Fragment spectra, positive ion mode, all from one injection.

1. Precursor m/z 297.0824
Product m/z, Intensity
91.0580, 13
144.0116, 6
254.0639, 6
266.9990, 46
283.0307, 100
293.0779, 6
Likely iron adduct ion: FeC10H25O4S+. (p = 0.68). Retention time: 26 s.

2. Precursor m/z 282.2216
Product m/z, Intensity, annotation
134.0976, 33, C9H12N+
159.8748, 7, 
265.8490, 7, 
282.2221, 100, C20H28N+ (precursor)
C20H28N+; most likely C20H27N as [M+H]+. No structure assigned. (p = 0.89). Retention time: 27 s.

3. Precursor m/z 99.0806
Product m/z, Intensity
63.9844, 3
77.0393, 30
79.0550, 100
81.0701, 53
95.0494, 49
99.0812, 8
C6H11O+; most likely C6H10O as [M+H]+. No structure assigned. Retention time: 16 s.

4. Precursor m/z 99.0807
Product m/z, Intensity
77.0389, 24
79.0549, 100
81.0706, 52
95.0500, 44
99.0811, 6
C6H11O+; most likely C6H10O as [M+H]+. No structure assigned. Retention time: 40 s.

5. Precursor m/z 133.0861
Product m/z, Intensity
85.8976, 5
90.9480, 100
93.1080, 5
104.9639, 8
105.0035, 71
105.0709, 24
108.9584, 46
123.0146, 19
C6H13O3+; most likely C6H12O3 as [M+H]+. No structure assigned. Some main peaks are unassigned, so the spectrum may be mixed. Retention time: 29 s.

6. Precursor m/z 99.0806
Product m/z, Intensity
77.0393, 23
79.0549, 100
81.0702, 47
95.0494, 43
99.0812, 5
C6H11O+; most likely C6H10O as [M+H]+. No structure assigned. Retention time: 28 s.

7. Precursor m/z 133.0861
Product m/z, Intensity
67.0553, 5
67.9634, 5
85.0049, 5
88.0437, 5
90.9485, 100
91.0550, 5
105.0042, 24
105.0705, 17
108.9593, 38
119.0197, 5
C6H13O3+; most likely C6H12O3 as [M+H]+. No structure assigned. Some main peaks are unassigned, so the spectrum may be mixed. Retention time: 15 s.

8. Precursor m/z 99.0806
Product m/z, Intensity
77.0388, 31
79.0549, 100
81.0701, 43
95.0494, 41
C6H11O+; most likely C6H10O as [M+H]+. No structure assigned. Retention time: 48 s.

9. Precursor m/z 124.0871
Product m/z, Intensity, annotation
81.0454, 100, C4H5N2+
90.9485, 3, 
95.0494, 17, 
95.0612, 44, C5H7N2+
96.0451, 4, 
99.0556, 17, 
105.0039, 4, 
107.0611, 3, 
124.0871, 31, C6H10N3+ (precursor)
C6H10N3+; most likely C6H9N3 as [M+H]+. No structure assigned. (p = 0.90). Retention time: 35 s.
Possible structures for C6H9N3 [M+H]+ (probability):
- 5,6,7,8-tetrahydroimidazo[1,2-a]pyrazine, c1cn2c(n1)CNCC2: 0.07
- 5,6,7,8-tetrahydroimidazo[1,5-a]pyrazine, c1ncn2c1CNCC2: 0.04
- something else: 0.89

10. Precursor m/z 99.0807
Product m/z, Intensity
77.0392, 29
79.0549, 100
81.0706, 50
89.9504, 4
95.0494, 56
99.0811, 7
C6H11O+; most likely C6H10O as [M+H]+. No structure assigned. Retention time: 36 s.

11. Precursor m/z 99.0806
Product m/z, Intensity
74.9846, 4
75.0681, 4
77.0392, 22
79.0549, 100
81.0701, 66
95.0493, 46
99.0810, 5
C6H11O+; most likely C6H10O as [M+H]+. No structure assigned. Retention time: 24 s.

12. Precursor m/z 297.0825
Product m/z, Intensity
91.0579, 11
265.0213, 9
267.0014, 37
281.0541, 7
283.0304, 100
Likely siloxane background ion. This scan alone may not settle the call. (p = 0.93). Retention time: 33 s.

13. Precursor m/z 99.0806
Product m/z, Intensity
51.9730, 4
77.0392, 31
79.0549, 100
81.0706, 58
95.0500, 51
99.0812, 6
C6H11O+; most likely C6H10O as [M+H]+. No structure assigned. Retention time: 20 s.

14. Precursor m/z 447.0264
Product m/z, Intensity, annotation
126.0373, 8, C6H8NS+
200.9327, 7, 
206.0901, 100, C8H13N3NaO2+
207.0939, 19, 
308.1248, 3, 
326.1326, 24, 
327.1357, 10, 
[M+Na]+ of C12H18N4O7P2S; best candidate, uncertain: Thiamine pyrophosphate, Cc1ncc(C[n+]2csc(CCOP(=O)([O-])OP(=O)(O)O)c2C)c(N)n1. This scan alone may not settle the call. (p = 0.64). Retention time: 50 s.
Possible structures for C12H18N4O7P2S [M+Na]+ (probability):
- Thiamine pyrophosphate, Cc1ncc(C[n+]2csc(CCOP(=O)([O-])OP(=O)(O)O)c2C)c(N)n1: 0.64
- something else: 0.36

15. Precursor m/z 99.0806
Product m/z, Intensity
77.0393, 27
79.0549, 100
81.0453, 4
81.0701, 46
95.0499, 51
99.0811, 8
C6H11O+; most likely C6H10O as [M+H]+. No structure assigned. Retention time: 33 s.

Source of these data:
Instrument: Thermo Fusion
Run type: standard
Material: metabolite standards
Study: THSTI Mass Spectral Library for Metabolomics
Keywords: metabolomics, standards
MassIVE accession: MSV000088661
